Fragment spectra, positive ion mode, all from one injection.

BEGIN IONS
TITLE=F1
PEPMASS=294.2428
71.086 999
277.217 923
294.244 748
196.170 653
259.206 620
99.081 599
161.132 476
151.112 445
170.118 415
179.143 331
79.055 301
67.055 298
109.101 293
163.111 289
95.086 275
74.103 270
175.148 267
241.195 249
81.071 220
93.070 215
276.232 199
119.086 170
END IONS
Precursor loses NH3 to 277.217, H2O + NH3 to 259.206. A weak lead: FA 18:3;O amide, C18H31NO2, [M+H]+.

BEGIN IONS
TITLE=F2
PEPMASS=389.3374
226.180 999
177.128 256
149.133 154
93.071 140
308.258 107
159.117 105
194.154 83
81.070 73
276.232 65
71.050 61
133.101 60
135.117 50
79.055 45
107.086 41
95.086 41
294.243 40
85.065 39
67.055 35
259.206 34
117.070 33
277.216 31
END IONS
By mass alone: 159.117 C12H15+, 149.133 C11H17+, 93.071 C7H9+.

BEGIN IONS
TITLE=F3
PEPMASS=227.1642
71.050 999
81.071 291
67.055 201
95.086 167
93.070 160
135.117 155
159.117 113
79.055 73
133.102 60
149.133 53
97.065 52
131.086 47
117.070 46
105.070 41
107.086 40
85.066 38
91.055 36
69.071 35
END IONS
A weak lead: FA 12:2;O methyl ester, C13H22O3, [M+H]+.

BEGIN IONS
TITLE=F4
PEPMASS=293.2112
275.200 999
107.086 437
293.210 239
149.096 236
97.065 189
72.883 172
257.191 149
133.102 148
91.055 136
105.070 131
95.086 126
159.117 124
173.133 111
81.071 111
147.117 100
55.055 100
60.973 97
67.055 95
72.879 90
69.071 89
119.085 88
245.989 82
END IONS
Precursor loses H2O to 275.200, 2 H2O to 257.191. Composition C18H29O3+; not identified further.

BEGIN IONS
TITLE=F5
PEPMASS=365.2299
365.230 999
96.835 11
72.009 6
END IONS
Composition C19H34NaO5+; not identified further. Another ion of the same compound would help confirm this.

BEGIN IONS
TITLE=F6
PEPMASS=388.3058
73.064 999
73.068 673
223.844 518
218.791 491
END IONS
Tentative composition C21H42NO5+. Much of the strong signal is not assigned to this ion.

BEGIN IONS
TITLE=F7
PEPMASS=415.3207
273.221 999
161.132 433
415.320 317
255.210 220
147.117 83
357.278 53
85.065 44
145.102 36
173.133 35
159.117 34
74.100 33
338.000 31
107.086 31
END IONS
Likely formula C27H42O3 ([M+H]+, ion C27H43O3+).

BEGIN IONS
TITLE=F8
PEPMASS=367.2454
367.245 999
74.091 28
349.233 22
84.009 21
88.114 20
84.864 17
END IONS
Tentative composition C19H36NaO5+.

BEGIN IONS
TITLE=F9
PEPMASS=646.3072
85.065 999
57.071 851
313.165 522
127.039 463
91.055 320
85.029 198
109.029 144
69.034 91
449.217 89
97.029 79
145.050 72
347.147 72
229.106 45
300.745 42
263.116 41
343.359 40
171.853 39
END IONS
By mass alone: 127.039 C6H7O3+, 91.055 C7H7+, 85.065 C5H9O+.

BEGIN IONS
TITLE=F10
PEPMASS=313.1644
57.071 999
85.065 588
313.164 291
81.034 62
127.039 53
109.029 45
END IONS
By mass alone: 127.039 C6H7O3+, 85.065 C5H9O+, 81.034 C5H5O+.

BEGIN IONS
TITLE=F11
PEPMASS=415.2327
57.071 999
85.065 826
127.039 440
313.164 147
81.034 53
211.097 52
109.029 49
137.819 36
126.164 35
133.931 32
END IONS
Tentative composition C21H35O8+.

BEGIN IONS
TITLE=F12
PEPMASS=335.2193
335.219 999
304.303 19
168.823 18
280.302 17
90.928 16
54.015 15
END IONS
Composition C18H32NaO4+; not identified further. Another ion of the same compound would help confirm this.

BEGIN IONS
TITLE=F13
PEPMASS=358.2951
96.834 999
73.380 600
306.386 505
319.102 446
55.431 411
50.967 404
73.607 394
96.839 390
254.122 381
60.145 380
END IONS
Tentative composition C20H40NO4+. Much of the strong signal is not assigned to this ion.

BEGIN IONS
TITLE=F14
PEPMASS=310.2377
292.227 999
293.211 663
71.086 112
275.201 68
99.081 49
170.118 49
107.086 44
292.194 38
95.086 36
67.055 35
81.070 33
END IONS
Precursor loses NH3 to 293.211, H2O to 292.227. Tentative composition C18H32NO3+. This spectrum alone may not be enough to confirm it.

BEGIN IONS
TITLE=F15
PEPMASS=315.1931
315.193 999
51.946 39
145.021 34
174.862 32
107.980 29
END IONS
Composition C18H28NaO3+; not identified further. Another ion of the same compound would help confirm this.

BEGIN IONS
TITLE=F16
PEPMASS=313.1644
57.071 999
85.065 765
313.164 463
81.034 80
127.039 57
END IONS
By mass alone: 85.065 C5H9O+, 81.034 C5H5O+.

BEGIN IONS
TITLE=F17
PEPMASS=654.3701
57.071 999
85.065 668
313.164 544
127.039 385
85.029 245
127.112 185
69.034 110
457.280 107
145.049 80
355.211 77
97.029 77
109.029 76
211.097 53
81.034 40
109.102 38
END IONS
Tentative composition C30H56NO14+. Class: Saccharolipids.
Structure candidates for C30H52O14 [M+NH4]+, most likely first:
- CCC(C)C(=O)OC1C(CO)OC(OC2(CO)OC(CO)C(O)C2O)C(OC(=O)C(C)CC)C1OC(=O)CCCCC(C)C (7%)
- CCCCCCCCCCCC(=O)OC1C(OC2(COC(C)=O)OC(CO)C(O)C2O)OC(CO)C(O)C1OC(=O)C(C)C (5%)
- CCCCCCCCCC(=O)OCC1(OC2OC(CO)C(OC(=O)C(C)C)C(OC(=O)C(C)C)C2O)OC(CO)C(O)C1O (3%)
- something else (85%)

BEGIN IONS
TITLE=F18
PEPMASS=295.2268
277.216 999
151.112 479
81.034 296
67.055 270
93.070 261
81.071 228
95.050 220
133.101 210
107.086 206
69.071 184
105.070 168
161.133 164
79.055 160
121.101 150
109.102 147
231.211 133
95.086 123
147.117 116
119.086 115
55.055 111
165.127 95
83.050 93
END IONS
Precursor loses H2O to 277.216, CH2O2 + H2O to 231.211. Composition C18H31O3+; not identified further. Class: Fatty Acyls.

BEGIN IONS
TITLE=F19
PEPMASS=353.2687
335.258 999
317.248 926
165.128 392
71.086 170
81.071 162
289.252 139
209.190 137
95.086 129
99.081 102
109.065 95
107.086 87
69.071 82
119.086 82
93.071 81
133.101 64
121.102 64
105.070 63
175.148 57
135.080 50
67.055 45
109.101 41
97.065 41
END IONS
Precursor loses H2O to 335.258, 2 H2O to 317.248. Likely formula C21H36O4 ([M+H]+, ion C21H37O4+).

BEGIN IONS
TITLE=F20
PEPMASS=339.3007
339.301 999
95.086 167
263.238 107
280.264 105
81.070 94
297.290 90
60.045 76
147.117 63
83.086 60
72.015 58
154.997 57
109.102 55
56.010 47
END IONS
Precursor loses C2H2O to 297.290. Tentative composition C20H39N2O2+.

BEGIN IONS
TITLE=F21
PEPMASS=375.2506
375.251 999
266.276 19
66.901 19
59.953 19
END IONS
Composition C21H36NaO4+; not identified further. Another ion of the same compound would help confirm this.

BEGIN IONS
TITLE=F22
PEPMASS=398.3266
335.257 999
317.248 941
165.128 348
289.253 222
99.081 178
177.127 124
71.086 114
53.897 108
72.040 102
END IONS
Likely formula C23H40O4 ([M+NH4]+, ion C23H44NO4+).
